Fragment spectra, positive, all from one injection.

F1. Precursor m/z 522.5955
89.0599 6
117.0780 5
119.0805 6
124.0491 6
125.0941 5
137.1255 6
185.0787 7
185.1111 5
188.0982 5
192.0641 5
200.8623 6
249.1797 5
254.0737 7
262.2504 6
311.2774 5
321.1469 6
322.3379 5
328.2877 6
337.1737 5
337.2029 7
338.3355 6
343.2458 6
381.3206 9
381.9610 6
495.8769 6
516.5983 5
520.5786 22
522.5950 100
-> Tentative composition C36H76N+. RT 9.9 min.

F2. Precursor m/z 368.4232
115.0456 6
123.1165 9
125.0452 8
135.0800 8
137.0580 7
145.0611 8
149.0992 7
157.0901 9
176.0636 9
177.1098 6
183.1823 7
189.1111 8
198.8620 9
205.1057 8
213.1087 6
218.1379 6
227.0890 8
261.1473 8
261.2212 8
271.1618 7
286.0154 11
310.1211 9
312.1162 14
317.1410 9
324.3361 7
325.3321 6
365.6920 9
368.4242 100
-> Tentative composition C25H54N+. A better scan would help confirm this. RT 9.9 min.

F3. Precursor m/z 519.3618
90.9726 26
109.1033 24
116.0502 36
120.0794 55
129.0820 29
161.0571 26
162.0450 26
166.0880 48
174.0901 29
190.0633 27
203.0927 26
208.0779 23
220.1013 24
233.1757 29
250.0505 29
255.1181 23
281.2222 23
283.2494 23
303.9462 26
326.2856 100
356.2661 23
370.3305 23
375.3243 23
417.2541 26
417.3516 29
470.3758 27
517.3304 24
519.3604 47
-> Fragments with one fitting formula: 116.0502 C8H6N+. RT 10.0 min.

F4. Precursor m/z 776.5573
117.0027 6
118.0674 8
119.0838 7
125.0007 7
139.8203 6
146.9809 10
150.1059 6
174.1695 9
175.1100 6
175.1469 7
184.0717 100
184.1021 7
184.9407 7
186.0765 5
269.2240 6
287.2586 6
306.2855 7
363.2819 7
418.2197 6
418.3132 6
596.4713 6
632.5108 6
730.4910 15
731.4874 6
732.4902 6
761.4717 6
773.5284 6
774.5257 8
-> Tentative composition C45H79NO7P+. Class: Glycerophospholipids. Confidence 0.74. RT 10.1 min.
Peaks: m/z 125.0007 C2H6O4P+; m/z 175.1469 C13H19+; m/z 287.2586 C17H35O3+; m/z 730.4910 C43H71O7P+•

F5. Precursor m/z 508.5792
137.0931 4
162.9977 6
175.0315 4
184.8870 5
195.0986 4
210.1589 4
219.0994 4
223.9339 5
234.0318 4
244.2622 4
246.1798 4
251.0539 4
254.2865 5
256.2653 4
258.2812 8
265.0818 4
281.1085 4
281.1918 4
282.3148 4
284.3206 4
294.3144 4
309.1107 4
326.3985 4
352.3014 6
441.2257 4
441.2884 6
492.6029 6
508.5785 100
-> Tentative composition C35H74N+. A better scan would help confirm this. RT 10.1 min.

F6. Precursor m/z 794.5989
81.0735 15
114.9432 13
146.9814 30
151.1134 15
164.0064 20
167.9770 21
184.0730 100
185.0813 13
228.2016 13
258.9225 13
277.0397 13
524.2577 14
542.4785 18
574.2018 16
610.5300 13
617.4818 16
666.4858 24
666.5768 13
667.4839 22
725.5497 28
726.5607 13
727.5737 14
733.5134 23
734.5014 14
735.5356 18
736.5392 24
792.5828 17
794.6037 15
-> Tentative composition C46H85NO7P+. A better scan would help confirm this. RT 10.3 min.

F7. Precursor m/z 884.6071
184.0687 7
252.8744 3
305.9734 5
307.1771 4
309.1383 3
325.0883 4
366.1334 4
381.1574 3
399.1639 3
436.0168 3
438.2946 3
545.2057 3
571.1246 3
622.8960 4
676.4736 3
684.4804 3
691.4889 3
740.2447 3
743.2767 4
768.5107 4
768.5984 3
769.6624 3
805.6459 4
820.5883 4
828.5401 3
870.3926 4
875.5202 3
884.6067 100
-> Composition C46H87NNaO13+; not identified further. This ion alone may not settle the call. RT 10.4 min.

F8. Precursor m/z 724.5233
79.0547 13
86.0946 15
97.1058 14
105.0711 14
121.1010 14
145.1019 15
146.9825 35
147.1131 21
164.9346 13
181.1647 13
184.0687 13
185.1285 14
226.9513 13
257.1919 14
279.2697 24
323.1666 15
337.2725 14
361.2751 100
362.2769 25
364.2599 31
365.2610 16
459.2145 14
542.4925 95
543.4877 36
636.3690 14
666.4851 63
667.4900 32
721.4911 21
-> Tentative composition C41H75NO7P+. A better scan would help confirm this. Confidence 0.74. RT 10.4 min.
Peaks: m/z 79.0547 C6H7+; m/z 121.1010 C9H13+; m/z 145.1019 C11H13+; m/z 279.2697 C19H35O+; m/z 337.2725 C21H37O3+; m/z 361.2751 C23H37O3+; m/z 364.2599 C18H39NO4P+; m/z 542.4925 C36H64NO2+; m/z 543.4877 C33H68O3P+; m/z 666.4851 C38H69NO6P+ (loss of C3H6O); m/z 667.4900 C38H70NO6P+•

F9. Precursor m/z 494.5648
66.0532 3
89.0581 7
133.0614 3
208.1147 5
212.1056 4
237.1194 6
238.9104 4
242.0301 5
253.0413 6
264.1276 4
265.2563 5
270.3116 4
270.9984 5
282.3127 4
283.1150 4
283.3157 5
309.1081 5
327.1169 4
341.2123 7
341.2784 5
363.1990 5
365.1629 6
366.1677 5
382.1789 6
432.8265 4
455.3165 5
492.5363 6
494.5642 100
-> Tentative composition C34H72N+. A better scan would help confirm this. RT 10.4 min.

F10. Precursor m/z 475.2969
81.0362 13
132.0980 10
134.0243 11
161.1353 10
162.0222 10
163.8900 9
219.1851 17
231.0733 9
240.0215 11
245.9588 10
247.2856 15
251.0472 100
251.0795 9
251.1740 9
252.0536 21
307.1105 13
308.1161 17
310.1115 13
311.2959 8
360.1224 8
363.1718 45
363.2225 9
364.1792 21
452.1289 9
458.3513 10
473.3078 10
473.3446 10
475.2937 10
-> Tentative composition C28H44O4P+. Class: Organic phosphoric acids and derivatives. Confidence 0.57. RT 10.5 min.
Peaks: m/z 251.0472 C12H12O4P+; m/z 252.0536 C12H13O4P+•; m/z 307.1105 C16H20O4P+; m/z 308.1161 C16H21O4P+•; m/z 363.1718 C20H28O4P+; m/z 364.1792 C20H29O4P+•; m/z 475.2937 C28H44O4P+ precursor
Candidates for C28H43O4P [M+H]+, with the chance of each: 29% CC(C)(C)CC(C)(C)c1ccc(OP(=O)(O)Oc2ccc(C(C)(C)CC(C)(C)C)cc2)cc1; 12% bis(4-tert-butylphenyl) 2-ethylhexyl phosphate, CCCCC(CC)COP(=O)(Oc1ccc(C(C)(C)C)cc1)Oc1ccc(C(C)(C)C)cc1; 59% not listed

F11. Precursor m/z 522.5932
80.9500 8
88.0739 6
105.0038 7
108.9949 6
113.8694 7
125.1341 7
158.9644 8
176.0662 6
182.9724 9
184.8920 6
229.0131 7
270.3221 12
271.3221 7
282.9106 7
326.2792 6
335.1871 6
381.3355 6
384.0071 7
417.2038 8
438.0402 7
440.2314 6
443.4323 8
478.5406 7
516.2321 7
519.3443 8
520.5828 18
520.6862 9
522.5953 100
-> Tentative composition C36H76N+. A better scan would help confirm this. RT 10.5 min.

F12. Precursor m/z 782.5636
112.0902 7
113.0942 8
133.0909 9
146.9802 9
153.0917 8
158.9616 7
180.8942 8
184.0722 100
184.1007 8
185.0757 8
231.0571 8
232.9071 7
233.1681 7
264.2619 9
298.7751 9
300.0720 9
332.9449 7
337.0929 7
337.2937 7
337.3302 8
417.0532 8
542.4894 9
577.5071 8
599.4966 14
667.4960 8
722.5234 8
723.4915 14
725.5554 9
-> Tentative composition C42H82NNaO8P+. Class: Glycerophospholipids. Confidence 0.66. RT 10.6 min.
Peaks: m/z 153.0917 C9H13O2+; m/z 723.4915 C39H73NaO8P+ (loss of C3H9N)

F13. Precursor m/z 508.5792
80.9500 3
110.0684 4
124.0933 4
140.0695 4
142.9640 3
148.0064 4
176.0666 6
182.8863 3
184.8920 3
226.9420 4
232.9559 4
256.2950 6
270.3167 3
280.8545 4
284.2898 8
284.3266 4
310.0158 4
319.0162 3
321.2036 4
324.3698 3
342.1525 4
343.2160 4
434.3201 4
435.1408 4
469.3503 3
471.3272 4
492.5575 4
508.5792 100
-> Tentative composition C35H74N+. A better scan would help confirm this. RT 10.7 min.

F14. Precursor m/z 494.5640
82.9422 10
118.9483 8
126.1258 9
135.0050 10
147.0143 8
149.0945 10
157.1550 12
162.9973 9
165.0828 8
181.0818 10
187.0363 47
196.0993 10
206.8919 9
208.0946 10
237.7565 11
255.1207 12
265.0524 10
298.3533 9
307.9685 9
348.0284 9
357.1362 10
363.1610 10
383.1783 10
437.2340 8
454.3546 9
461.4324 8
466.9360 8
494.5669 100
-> Tentative composition C34H72N+. A better scan would help confirm this. Some main peaks are unassigned, so the spectrum may be mixed. RT 10.9 min.

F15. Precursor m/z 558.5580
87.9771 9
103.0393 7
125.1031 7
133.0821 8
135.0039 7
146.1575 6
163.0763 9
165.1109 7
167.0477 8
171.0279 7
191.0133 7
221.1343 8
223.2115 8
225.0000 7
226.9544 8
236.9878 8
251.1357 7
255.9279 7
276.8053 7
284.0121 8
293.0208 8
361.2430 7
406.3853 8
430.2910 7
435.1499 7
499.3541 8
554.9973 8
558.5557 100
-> Tentative composition C36H73NNaO+. This ion alone may not settle the call. RT 11.0 min.

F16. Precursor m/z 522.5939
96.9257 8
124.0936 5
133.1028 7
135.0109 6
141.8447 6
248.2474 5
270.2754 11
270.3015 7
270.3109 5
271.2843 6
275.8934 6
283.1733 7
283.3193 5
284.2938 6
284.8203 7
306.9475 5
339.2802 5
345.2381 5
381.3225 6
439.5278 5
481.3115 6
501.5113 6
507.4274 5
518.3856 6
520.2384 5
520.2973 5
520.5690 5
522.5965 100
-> Tentative composition C36H76N+. A better scan would help confirm this. RT 11.0 min.

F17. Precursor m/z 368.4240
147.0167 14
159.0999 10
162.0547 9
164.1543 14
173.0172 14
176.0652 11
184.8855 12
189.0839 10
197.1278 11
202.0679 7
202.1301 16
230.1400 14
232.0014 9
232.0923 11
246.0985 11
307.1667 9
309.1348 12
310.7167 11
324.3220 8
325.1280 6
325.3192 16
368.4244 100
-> Tentative composition C25H54N+. Some main peaks are unassigned, so the spectrum may be mixed. RT 11.1 min.

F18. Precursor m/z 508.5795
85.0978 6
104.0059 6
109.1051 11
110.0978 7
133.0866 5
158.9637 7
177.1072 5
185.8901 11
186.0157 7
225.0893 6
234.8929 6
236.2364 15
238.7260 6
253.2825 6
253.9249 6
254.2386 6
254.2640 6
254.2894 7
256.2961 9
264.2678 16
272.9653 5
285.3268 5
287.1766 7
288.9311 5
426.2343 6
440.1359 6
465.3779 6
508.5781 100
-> Tentative composition C35H74N+. A better scan would help confirm this. RT 11.2 min.

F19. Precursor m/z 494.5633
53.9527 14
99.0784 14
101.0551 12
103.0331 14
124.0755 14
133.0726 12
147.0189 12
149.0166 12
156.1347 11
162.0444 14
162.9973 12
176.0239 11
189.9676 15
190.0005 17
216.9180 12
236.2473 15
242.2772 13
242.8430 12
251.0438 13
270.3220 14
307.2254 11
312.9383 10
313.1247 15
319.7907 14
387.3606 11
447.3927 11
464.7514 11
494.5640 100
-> Tentative composition C34H72N+. A better scan would help confirm this. Some main peaks are unassigned, so the spectrum may be mixed. RT 11.4 min.

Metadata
Sample origin: Homo sapiens
MS platform: maXis
Study design: Cross-sectional and some longitudinal sputum samples from adult patients were profiled by untargeted LC-MS/MS to relate sputum metabolome to disease severity and microbiome. Samples were extracted with ethyl acetate/methanol and with ethanol.
Material: sputum
Method: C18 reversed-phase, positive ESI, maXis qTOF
Data set: Cross Sectional CF Sputum Samples
